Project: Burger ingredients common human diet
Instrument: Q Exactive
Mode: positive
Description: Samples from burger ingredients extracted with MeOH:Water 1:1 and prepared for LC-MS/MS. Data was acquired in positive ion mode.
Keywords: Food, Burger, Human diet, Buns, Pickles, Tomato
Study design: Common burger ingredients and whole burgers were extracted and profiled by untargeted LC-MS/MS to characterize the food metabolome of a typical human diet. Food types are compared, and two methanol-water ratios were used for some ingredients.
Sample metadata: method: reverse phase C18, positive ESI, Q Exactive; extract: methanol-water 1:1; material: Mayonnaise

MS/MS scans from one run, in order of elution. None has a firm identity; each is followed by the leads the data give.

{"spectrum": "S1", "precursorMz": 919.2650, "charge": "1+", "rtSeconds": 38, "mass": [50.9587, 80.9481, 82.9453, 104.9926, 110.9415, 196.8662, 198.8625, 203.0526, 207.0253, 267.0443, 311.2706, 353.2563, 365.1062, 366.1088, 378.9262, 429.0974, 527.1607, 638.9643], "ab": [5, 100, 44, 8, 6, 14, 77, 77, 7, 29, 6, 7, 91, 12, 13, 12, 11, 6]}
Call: Best ion formula, uncertain: C44H48NaO20+.

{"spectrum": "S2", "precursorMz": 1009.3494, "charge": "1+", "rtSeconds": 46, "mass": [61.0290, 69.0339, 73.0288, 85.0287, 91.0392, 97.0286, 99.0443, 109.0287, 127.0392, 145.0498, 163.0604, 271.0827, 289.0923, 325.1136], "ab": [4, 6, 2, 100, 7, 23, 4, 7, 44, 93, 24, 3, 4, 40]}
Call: Unknown.

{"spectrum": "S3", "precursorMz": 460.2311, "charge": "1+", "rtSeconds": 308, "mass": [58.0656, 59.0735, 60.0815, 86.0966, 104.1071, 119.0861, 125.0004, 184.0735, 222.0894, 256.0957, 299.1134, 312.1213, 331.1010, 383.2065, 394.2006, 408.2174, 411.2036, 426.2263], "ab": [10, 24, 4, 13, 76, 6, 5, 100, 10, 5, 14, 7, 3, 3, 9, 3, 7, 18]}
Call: Tentative formulas, best first: C18H39NO10P+ (score 0.55, explains 93%); C23H35NNaO7+ (score 0.24, explains 93%). The first would be C18H38NO10P as [M+H]+. Assuming C18H39NO10P+: fragments: 394.2006 C17H33NO7P+, 312.1213 C11H23NO7P+, 256.0957 C8H19NO6P+, 222.0894 C8H17NO4P+, 184.0735 C5H15NO4P+, 125.0004 C2H6O4P+, 119.0861 C9H11+, 104.1071 C5H14NO+, 86.0966 C5H12N+, 58.0656 C3H8N+.
